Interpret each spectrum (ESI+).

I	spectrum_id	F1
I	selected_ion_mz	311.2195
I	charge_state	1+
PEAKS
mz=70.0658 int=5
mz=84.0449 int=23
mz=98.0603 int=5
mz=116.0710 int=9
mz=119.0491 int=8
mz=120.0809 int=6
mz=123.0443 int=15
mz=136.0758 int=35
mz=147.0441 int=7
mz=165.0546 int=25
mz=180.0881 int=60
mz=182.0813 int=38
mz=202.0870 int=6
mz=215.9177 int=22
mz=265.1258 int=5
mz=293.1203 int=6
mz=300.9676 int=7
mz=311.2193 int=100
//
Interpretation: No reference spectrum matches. No formula scored well. By mass alone: 120.0809 C8H10N+, 98.0603 C5H8NO+, 84.0449 C4H6NO+, 70.0658 C4H8N+. The spectrum may be mixed. Observed at 5.0 min. CE 40.

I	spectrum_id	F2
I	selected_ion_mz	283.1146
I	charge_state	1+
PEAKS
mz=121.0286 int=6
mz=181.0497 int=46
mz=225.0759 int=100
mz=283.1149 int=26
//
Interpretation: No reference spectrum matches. No formula scored well. The spectrum may be mixed. Observed at 5.0 min. CE 40.

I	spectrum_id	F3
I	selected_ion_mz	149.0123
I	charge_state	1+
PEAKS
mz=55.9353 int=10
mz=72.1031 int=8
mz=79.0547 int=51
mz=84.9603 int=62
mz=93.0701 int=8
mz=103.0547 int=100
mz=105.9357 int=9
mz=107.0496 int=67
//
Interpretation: Likely inorganic or metal-containing ion. This scan alone may not settle the call. Observed at 5.0 min. CE 40.

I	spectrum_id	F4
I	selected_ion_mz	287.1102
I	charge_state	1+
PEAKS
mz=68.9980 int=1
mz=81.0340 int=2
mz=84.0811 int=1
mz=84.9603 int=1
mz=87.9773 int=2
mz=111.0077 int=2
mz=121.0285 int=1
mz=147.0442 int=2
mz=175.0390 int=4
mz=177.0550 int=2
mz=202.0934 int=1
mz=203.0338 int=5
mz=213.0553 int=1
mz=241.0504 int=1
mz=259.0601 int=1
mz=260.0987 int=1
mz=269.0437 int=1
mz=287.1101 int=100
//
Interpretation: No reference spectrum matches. No formula scored well. By mass alone: 84.0811 C5H10N+, 81.0340 C5H5O+. Observed at 5.0 min. CE 40.

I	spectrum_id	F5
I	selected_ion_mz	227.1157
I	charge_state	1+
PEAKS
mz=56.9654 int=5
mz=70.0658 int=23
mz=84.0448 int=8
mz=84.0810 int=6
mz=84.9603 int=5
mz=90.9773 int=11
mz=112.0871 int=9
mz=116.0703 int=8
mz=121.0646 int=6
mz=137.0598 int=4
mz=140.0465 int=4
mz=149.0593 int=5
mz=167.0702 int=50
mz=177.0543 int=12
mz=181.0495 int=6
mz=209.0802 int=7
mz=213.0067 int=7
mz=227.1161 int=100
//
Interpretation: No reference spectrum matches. No formula scored well. By mass alone: 112.0871 C5H10N3+, 84.0810 C5H10N+, 84.0448 C4H6NO+, 70.0658 C4H8N+. The spectrum may be mixed. Observed at 5.0 min. CE 40.

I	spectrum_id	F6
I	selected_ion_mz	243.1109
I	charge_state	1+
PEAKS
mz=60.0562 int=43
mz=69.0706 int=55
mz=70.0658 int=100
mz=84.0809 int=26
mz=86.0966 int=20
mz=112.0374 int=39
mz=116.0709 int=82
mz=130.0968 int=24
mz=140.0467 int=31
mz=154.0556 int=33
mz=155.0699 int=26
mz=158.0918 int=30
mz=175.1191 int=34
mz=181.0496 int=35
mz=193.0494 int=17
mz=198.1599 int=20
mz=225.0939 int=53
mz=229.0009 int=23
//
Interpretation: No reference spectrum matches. No formula scored well. By mass alone: 116.0709 C5H10NO2+, 86.0966 C5H12N+, 84.0809 C5H10N+, 70.0658 C4H8N+, 69.0706 C5H9+. The spectrum may be mixed. Observed at 5.0 min. CE 40.

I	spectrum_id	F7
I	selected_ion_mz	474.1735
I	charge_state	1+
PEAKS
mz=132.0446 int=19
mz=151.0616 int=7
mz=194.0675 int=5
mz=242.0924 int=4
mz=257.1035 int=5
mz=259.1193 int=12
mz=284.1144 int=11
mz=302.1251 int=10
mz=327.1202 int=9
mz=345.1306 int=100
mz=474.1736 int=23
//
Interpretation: Likely Folinic acid, Nc1nc(=O)c2c([nH]1)NCC(CNc1ccc(C(=O)NC(CCC(=O)O)C(=O)O)cc1)N2C=O (C20H23N7O7, [M+H]+). Observed at 5.0 min. CE 40.
Annotated peaks: 132.0446 C8H6NO+ | 151.0616 C6H7N4O+ | 194.0675 C7H8N5O2+ (piece *C1CNc2[nH]c(N)nc(=O)c2N1C=O) | 242.0924 C13H12N3O2+ | 345.1306 C15H17N6O4+ | 474.1736 precursor
Chance of each structure for C20H23N7O7 [M+H]+: Folinic acid, Nc1nc(=O)c2c([nH]1)NCC(CNc1ccc(C(=O)NC(CCC(=O)O)C(=O)O)cc1)N2C=O (0.71) | not listed (0.29)

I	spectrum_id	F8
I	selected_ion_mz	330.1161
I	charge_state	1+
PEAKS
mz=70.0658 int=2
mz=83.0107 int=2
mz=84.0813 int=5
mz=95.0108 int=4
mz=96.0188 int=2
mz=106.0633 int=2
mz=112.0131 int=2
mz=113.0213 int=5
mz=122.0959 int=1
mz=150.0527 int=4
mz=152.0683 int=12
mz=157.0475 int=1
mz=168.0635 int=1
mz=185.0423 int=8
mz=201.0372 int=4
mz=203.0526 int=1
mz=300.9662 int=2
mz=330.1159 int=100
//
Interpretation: Likely formula C12H21NO8 ([M+Na]+, ion C12H21NNaO8+). Observed at 5.0 min. CE 40.
Annotated peaks: 70.0658 C4H8N+ | 83.0107 C2H4NaO2+ | 84.0813 C5H10N+ | 95.0108 C3H4NaO2+ | 106.0633 C5H9NNa+ | 113.0213 C3H6NaO3+ | 122.0959 C8H12N+ | 150.0527 C6H9NNaO2+ | 152.0683 C6H11NNaO2+ | 157.0475 C5H10NaO4+ | 168.0635 C6H11NNaO3+ | 185.0423 C6H10NaO5+ | 201.0372 C6H10NaO6+ | 203.0526 C6H12NaO6+ | 330.1159 precursor

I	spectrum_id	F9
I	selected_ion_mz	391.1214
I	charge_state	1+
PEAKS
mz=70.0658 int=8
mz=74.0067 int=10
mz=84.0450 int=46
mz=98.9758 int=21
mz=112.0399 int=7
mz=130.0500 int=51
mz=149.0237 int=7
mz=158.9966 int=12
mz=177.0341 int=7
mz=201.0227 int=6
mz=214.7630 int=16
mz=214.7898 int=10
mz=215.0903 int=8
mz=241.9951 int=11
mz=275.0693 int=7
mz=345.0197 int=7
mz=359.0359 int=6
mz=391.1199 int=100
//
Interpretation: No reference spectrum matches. No formula scored well. By mass alone: 130.0500 C5H8NO3+, 112.0399 C5H6NO2+, 84.0450 C4H6NO+, 70.0658 C4H8N+. The spectrum may be mixed. Observed at 5.0 min. CE 40.

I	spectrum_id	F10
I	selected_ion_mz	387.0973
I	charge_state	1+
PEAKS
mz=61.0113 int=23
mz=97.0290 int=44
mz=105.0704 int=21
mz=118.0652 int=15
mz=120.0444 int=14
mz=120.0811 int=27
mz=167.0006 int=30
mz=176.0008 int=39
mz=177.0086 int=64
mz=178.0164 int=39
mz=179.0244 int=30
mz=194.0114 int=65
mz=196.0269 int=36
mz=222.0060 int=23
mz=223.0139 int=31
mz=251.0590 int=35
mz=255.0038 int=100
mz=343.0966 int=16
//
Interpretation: Probably not a sample metabolite as such: iron adduct ion, FeC15H25NO7+. The spectrum may be mixed. Observed at 5.0 min. CE 40.

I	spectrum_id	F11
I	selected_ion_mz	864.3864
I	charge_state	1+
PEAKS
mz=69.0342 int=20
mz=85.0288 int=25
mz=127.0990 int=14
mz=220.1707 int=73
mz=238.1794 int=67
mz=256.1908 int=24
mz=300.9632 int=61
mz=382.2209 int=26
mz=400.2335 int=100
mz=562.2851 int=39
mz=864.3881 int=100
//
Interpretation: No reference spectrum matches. No formula scored well. By mass alone: 85.0288 C4H5O2+, 69.0342 C4H5O+. Observed at 5.0 min. CE 40.

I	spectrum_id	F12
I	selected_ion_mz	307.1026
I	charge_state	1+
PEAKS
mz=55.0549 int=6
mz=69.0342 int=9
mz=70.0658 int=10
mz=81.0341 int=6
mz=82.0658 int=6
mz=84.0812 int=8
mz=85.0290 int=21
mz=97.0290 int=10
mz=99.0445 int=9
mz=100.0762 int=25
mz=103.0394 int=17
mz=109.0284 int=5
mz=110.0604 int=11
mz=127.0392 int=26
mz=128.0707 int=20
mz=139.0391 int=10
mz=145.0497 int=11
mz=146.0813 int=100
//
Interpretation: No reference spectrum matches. No formula scored well. Precursor loses C6H10O5 to 145.0497, C6H12O6 to 127.0392. By mass alone: 146.0813 C6H12NO3+, 127.0392 C6H7O3+, 110.0604 C6H8NO+, 103.0394 C4H7O3+, 100.0762 C5H10NO+, 99.0445 C5H7O2+, 97.0290 C5H5O2+, 85.0290 C4H5O2+, 84.0812 C5H10N+, 82.0658 C5H8N+, 81.0341 C5H5O+, 70.0658 C4H8N+, 69.0342 C4H5O+, 55.0549 C4H7+. Observed at 5.0 min. CE 40.

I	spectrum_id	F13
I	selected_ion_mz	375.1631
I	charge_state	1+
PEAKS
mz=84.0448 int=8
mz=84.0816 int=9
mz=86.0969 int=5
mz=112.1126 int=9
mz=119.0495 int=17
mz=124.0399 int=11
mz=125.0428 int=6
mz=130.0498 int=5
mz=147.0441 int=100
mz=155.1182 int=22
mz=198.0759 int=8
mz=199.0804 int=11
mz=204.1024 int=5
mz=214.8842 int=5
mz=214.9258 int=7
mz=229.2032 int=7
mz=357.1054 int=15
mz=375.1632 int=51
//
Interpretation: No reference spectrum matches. No formula scored well. By mass alone: 155.1182 C8H15N2O+, 130.0498 C5H8NO3+, 124.0399 C6H6NO2+, 112.1126 C7H14N+, 86.0969 C5H12N+, 84.0816 C5H10N+, 84.0448 C4H6NO+. The spectrum may be mixed. Observed at 5.0 min. CE 40.

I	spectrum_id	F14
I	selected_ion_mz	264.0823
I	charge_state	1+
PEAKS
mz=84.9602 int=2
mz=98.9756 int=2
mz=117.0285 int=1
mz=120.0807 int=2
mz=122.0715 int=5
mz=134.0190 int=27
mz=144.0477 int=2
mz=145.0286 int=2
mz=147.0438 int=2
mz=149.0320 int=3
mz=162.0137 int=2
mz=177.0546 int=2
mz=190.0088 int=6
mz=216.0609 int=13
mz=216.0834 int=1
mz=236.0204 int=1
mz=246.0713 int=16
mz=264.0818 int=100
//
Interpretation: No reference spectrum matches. No formula scored well. Precursor loses H2O to 246.0713. By mass alone: 122.0715 C6H8N3+, 120.0807 C8H10N+. Observed at 5.1 min. CE 40.

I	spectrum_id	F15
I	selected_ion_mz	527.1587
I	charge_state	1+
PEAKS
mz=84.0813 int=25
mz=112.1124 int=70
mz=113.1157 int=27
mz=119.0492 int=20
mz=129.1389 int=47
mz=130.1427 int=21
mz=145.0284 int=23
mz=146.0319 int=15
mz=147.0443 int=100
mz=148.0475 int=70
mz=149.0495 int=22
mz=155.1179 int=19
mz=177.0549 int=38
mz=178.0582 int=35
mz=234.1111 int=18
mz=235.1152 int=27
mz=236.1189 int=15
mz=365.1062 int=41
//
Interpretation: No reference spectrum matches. No formula scored well. Precursor loses C6H10O5 to 365.1062. By mass alone: 129.1389 C7H17N2+, 112.1124 C7H14N+, 84.0813 C5H10N+. The spectrum may be mixed. Observed at 5.1 min. CE 40.

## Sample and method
Source: Triticum aestivum
MS platform: Thermo Q Exactive HF-X Orbitrap
Sample metadata: strain: Zhengmai 7698; method: positive polarity, C18; extract: 80% methanol; material: grain; cultivar: ZM7698; sample source: wheat grains
Dataset: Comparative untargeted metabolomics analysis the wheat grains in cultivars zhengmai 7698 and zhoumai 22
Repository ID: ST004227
